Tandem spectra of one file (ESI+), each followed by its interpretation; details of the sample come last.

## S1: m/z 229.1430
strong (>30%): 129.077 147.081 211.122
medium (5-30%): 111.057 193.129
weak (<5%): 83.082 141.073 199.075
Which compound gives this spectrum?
Tentative composition C12H21O4+. A better scan would help confirm this. Some main peaks are unassigned, so the spectrum may be mixed. tR 8.2 min.

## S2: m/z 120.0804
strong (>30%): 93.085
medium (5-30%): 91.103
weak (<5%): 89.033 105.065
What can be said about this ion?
Tentative composition C8H10N+. A better scan would help confirm this. Some main peaks are unassigned, so the spectrum may be mixed. tR 8.2 min.

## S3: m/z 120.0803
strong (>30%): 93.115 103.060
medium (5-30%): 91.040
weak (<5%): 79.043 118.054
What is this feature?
Tentative composition C8H10N+. A better scan would help confirm this. Some main peaks are unassigned, so the spectrum may be mixed. tR 8.0 min.

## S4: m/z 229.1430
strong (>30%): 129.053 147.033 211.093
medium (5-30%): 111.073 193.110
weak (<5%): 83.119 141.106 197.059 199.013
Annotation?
Tentative composition C12H21O4+. A better scan would help confirm this. Some main peaks are unassigned, so the spectrum may be mixed. tR 8.2 min.

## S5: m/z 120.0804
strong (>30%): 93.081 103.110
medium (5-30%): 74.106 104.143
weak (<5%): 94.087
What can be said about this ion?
Tentative composition C8H10N+. A better scan would help confirm this. Some main peaks are unassigned, so the spectrum may be mixed. tR 8.1 min.

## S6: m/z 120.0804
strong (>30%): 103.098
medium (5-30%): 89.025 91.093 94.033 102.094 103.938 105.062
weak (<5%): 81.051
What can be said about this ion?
Tentative composition C8H10N+. A better scan would help confirm this. Some main peaks are unassigned, so the spectrum may be mixed. tR 8.2 min.

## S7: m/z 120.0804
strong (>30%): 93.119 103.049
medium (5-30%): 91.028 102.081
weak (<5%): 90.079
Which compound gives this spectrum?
Tentative composition C8H10N+. A better scan would help confirm this. Some main peaks are unassigned, so the spectrum may be mixed. tR 8.2 min.

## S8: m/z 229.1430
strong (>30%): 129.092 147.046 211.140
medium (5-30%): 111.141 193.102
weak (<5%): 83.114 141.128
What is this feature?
The ion is C12H21O4+. A better scan would help confirm this. Some main peaks are unassigned, so the spectrum may be mixed. tR 8.2 min.

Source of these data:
Species: Homo sapiens
MS platform: LTQ Orbitrap Velos (Thermo Scientific)
Sample: material: maternal plasma
Data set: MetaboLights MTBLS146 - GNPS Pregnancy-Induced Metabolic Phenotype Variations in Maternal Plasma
Keywords: Homo sapiens
